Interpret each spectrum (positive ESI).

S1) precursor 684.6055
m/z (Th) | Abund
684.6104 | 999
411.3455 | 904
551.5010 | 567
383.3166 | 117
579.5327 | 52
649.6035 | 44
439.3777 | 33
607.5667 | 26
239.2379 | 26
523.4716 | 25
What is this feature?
Tentative formulas, best first: C41H83NO4P+, score 0.14. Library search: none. Elutes at 9.2 min.

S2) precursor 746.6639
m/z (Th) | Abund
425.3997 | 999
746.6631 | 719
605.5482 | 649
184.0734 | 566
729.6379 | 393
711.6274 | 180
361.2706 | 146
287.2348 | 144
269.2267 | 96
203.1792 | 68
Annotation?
Losses from the precursor: NH3 to 729.6379, H2O + NH3 to 711.6274. No confident formula. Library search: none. Elutes at 9.5 min.

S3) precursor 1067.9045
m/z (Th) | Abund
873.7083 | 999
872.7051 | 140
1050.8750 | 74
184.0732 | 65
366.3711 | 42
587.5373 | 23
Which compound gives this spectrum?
Tentative composition C63H124N2O8P+. Elutes at 9.5 min.
Assigned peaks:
873.7083 = C49H98N2O8P+
184.0732 = C5H15NO4P+

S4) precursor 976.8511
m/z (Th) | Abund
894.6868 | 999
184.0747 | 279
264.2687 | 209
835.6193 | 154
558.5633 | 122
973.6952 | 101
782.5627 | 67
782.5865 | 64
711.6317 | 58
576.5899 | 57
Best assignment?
Tentative composition C60H114NO8+. Another ion of the same compound would help confirm this. Elutes at 9.7 min.

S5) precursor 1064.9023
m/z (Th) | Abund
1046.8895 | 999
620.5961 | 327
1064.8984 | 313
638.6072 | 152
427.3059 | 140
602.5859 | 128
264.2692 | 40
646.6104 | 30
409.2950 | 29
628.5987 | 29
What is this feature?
Likely formula C64H121NO10 ([M+H]+, ion C64H122NO10+). Elutes at 9.7 min.

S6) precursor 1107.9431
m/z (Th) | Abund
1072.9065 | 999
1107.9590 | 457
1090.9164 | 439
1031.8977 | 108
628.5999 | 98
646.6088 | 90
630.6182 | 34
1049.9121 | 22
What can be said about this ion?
Tentative composition C66H127N2O10+. Another ion of the same compound would help confirm this. Elutes at 9.9 min.

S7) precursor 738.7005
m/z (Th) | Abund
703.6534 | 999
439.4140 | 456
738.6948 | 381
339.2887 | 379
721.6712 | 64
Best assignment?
Composition C46H92NO5+; not identified further. Elutes at 9.9 min.

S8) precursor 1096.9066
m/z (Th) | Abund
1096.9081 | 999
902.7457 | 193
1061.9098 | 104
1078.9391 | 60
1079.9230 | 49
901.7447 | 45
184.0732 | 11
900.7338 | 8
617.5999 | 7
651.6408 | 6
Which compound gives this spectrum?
Likely formula C66H123NO9 ([M+Na]+, ion C66H123NNaO9+). Another ion of the same compound would help confirm this. (p = 0.86). Elutes at 10.0 min.
Assigned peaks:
1096.9081 = precursor
901.7447 = C54H102NaO8+
184.0732 = C10H11NNaO+

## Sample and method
Organism or sample type: Mus musculus
Strain: BKS (C57BLKS/J)
Method: QTOF positive mode
Treatment: control diet
Genotype: db/+ heterozygote
Time: 36 weeks of age
Material: sciatic nerve
Study: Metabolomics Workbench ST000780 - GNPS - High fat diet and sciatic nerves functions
